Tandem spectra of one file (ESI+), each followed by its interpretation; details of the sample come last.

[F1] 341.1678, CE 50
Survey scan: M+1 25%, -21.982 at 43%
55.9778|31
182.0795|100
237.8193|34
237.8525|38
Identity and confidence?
Ion formula C14H26N2NaO6+; adduct and structure open. Another ion of the same compound would help confirm this. Much of the strong signal is not assigned to this ion. It comes off at 7.0 min.

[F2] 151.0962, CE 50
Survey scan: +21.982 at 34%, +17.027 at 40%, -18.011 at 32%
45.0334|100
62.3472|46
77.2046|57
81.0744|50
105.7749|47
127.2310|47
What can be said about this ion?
Ion formula C6H15O4+; adduct and structure open. This scan alone may not settle the call. Much of the strong signal is not assigned to this ion. It comes off at 7.0 min.

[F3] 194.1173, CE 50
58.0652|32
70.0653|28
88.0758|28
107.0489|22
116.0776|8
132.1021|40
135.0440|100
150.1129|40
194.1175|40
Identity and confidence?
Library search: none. No formula scored well. Losses from the precursor: C3H9N to 135.0440. Fragments with one fitting formula: 132.1021 C6H14NO2+, 107.0489 C7H7O+, 88.0758 C4H10NO+, 70.0653 C4H8N+, 58.0652 C3H8N+. Possible markers: 70.0653 (proline immonium). The spectrum may be mixed. It comes off at 7.0 min.

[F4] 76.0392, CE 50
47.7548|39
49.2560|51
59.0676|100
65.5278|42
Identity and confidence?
Best ion formula, uncertain: C2H6NO2+. This scan alone may not settle the call. Much of the strong signal is not assigned to this ion. The spectrum may be mixed. It comes off at 7.0 min.

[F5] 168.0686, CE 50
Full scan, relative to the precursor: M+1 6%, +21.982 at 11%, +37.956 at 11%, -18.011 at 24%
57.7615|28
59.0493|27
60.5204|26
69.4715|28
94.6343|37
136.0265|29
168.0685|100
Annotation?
Ion formula C5H14NO3S+; adduct and structure open. This scan alone may not settle the call. Much of the strong signal is not assigned to this ion. It comes off at 7.0 min.

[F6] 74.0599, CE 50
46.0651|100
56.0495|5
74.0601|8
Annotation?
[M+H]+ of C3H7NO; best candidate, uncertain: Dimethylformamide, CN(C)C=O. Confidence 0.53. The spectrum may be mixed. It comes off at 7.0 min.
Candidates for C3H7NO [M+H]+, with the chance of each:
- Dimethylformamide, CN(C)C=O 0.53
- N-Methylacetamide, CNC(C)=O 0.13
- Aminoacetone, CC(=O)CN 0.04
- Propanamide, CCC(N)=O 0.03
- not listed 0.27

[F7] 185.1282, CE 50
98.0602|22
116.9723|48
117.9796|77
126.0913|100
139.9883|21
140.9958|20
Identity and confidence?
[M+H]+ of C9H16N2O2; best candidate, uncertain: N-[3-(2-oxopyrrolidin-1-yl)propyl]acetamide, CC(=O)NCCCN1CCCC1=O. Much of the strong signal is not assigned to this ion. The spectrum may be mixed. It comes off at 7.0 min.

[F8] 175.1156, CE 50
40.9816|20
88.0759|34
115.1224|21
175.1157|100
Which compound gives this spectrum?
Ion formula C8H16NO3+; adduct and structure open. The selected precursor is its M+1 isotope peak. The spectrum may be mixed. It comes off at 7.0 min.

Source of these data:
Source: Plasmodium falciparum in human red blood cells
Mass spectrometer: Thermo Orbitrap Exploris 240
Run details: strain: PfD7-GFP; health: infected; time: 12 h; material: red blood cells; treatment: vehicle (DMSO); chromatography: HILIC; Atlantis Premier BEH Z-HILIC (100 x 2.1mm, 1.7um)
Title: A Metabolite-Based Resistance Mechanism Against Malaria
